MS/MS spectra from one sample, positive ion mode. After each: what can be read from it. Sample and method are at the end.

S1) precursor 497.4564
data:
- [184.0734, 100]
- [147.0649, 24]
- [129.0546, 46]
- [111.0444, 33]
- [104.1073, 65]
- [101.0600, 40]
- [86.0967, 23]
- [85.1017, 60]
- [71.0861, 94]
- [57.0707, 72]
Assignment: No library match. Formula: undetermined. Small ions: 129.0546 C6H9O3+, 111.0444 C6H7O2+, 104.1073 C5H14NO+, 101.0600 C5H9O2+, 86.0967 C5H12N+, 85.1017 C6H13+, 71.0861 C5H11+. Retention time: 1319 s.

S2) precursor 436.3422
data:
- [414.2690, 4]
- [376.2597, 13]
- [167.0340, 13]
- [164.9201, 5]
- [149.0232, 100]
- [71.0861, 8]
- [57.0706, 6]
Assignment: Ion C26H46NO4+, likely [M+NH4]+ of C26H42O4; structure open. A better scan would help confirm this. Estimated probability 0.89. Retention time: 1320 s.

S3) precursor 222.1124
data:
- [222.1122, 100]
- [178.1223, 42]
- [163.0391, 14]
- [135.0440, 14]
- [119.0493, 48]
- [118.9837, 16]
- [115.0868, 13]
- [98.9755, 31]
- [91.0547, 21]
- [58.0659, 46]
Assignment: Best ion formula, uncertain: C12H16NO3+. Estimated probability 0.82. Retention time: 1320 s.

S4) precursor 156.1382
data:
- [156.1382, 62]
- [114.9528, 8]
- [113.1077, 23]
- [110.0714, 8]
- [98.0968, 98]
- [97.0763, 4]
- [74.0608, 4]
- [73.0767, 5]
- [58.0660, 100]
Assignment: [M+H]+ of C9H17NO; best candidate, uncertain: Triacetonamine, CC1(C)CC(=O)CC(C)(C)N1. Estimated probability 0.65. Retention time: 1321 s.
Ranked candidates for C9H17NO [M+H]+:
0.65 Triacetonamine, CC1(C)CC(=O)CC(C)(C)N1
0.35 none of these

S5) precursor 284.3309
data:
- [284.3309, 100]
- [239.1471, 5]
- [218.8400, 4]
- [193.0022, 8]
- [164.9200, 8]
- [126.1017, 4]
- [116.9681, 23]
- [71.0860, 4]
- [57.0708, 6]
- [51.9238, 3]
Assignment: Best ion formula, uncertain: C19H42N+. A better scan would help confirm this. Retention time: 1322 s.

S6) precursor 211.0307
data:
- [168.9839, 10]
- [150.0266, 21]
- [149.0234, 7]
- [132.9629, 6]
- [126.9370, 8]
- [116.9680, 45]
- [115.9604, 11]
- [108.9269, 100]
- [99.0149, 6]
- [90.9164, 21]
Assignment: Likely inorganic or metal-containing ion. Estimated probability 0.80. Retention time: 1324 s.

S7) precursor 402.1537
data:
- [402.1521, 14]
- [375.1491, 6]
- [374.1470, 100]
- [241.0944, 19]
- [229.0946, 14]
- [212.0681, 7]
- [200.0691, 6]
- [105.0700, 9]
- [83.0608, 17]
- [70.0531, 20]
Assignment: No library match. Candidate ion formulas, none certain: C15H22ClN9NaO+ 0.39. Small ions: 105.0700 C8H9+, 83.0608 C4H7N2+. Retention time: 1324 s.

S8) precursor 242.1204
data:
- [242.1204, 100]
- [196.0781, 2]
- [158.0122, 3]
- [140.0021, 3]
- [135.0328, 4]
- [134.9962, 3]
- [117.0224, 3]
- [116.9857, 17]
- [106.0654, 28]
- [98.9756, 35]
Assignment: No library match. Formula: undetermined. Small ions: 106.0654 C7H8N+. Retention time: 1325 s.

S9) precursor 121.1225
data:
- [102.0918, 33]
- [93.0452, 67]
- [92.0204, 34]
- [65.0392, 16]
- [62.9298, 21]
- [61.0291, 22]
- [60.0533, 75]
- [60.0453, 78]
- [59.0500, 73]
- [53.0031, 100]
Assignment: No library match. Formula: undetermined. Retention time: 1327 s.

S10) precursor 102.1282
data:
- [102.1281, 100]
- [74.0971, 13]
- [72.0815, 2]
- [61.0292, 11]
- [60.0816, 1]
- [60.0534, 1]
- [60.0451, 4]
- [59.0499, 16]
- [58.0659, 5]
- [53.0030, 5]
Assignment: Best ion formula, uncertain: C6H16N+. Retention time: 1329 s.

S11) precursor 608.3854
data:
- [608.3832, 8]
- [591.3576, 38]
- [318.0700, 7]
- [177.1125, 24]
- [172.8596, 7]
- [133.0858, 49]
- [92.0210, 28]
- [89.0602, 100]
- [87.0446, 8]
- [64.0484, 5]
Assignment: [M+NH4]+ of C26H54O14; probably HO-PEG13-OH, OCCOCCOCCOCCOCCOCCOCCOCCOCCOCCOCCOCCOCCO or a near isomer. Estimated probability 0.81. Retention time: 1330 s.
Ranked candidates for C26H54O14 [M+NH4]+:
0.49 HO-PEG13-OH, OCCOCCOCCOCCOCCOCCOCCOCCOCCOCCOCCOCCOCCO
0.51 none of these

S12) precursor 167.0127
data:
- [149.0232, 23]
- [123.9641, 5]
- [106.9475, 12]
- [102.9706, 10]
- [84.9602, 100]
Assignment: Likely inorganic or metal-containing ion. Estimated probability 0.80. Retention time: 1331 s.

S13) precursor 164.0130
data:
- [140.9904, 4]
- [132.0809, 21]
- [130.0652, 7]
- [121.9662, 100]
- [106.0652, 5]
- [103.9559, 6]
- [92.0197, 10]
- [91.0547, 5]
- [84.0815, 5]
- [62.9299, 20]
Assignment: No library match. Formula: undetermined. Losses from the precursor: C3H6 to 121.9662. Retention time: 1331 s.

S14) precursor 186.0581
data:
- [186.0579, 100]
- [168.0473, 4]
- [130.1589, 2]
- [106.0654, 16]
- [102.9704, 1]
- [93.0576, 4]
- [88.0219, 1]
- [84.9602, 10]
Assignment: Best ion formula, uncertain: C8H12NO2S+. May be an in-source fragment. Estimated probability 0.76. Retention time: 1333 s.

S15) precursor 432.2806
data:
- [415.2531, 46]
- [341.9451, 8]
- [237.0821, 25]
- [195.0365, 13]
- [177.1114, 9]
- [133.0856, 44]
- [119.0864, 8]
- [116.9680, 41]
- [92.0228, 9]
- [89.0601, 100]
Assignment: Best ion formula, uncertain: C18H42NO10+. The call may need more than this one scan. Estimated probability 0.74. Retention time: 1334 s.
Ranked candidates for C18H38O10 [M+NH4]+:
0.48 Nonaethylene glycol, OCCOCCOCCOCCOCCOCCOCCOCCOCCO
0.52 none of these

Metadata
Organism or sample type: Homo sapiens
Acquired on: Q-Exactive MS
Study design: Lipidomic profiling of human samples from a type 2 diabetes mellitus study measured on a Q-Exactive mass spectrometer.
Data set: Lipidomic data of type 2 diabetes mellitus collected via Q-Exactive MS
